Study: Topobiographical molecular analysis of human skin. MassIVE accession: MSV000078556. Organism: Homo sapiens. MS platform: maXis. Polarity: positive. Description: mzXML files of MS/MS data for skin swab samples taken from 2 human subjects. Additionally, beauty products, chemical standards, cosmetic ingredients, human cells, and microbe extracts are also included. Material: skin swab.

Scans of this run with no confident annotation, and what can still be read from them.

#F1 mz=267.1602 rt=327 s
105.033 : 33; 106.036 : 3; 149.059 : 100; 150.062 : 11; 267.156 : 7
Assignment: Likely 2-(2-butoxyethoxy)ethyl benzoate, CCCCOCCOCCOC(=O)c1ccccc1 (C15H22O4, [M+H]+). Likely class: Benzene and substituted derivatives. Estimated probability 0.72.
Peaks: 105.033: C7H5O+ benzoyl | 149.059: C9H9O2+ (piece *CCOC(=O)c1ccccc1) | 267.156: C15H23O4+ (precursor)
Ranked candidates for C15H22O4 [M+H]+: 2-(2-butoxyethoxy)ethyl benzoate, CCCCOCCOCCOC(=O)c1ccccc1 (0.72) | other (0.28)

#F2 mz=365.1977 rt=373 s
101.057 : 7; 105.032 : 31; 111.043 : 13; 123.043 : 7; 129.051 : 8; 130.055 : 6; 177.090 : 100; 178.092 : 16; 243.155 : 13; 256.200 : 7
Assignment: Ion formula probably C20H29O6+. Another ion of the same compound would help confirm this. Estimated probability 0.64.
Peaks: 105.032: C7H5O+ | 111.043: C6H7O2+ | 123.043: C7H7O2+ | 243.155: C13H23O4+

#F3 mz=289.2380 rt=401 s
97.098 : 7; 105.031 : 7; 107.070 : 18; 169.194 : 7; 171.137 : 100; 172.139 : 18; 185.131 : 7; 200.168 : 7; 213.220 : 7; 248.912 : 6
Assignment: Ion formula probably C16H33O4+. Estimated probability 0.64.
Peaks: 107.070: C4H11O3+ | 169.194: C12H25+ | 171.137: C10H19O2+ | 213.220: C14H29O+ (C2H4O3 lost)
Ranked candidates for C16H32O4 [M+H]+: 2-(2-butoxyethoxy)ethyl octanoate, CCCCCCCC(=O)OCCOCCOCCCC (0.32) | 2-(2-butoxyethoxy)ethyl 2-ethyl-4-methylpentanoate, CCCCOCCOCCOC(=O)C(CC)CC(C)C (0.06) | other (0.62)

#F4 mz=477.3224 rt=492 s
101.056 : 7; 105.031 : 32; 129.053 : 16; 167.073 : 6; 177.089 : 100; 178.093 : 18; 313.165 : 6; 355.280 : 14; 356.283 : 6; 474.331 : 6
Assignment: Ion formula probably C28H45O6+. Another ion of the same compound would help confirm this. Estimated probability 0.82.
Peaks: 105.031: C7H5O+ | 129.053: C6H9O3+ | 313.165: C16H25O6+ | 355.280: C21H39O4+

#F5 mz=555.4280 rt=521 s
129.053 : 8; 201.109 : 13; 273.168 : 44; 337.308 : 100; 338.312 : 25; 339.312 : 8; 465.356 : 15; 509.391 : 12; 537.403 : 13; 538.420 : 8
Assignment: Ion formula probably C32H59O7+. Another ion of the same compound would help confirm this. Estimated probability 0.83.
Peaks: 129.053: C6H9O3+ | 201.109: C10H17O4+ | 273.168: C14H25O5+ | 337.308: C22H41O2+ | 465.356: C28H49O5+ (C4H10O2 lost)

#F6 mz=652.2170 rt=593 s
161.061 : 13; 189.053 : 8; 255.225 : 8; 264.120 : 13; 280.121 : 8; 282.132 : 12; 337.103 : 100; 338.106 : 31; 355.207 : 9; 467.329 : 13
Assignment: Ion formula probably C36H36NaO10+. The selected precursor is its M+1 isotope peak. Estimated probability 0.69.
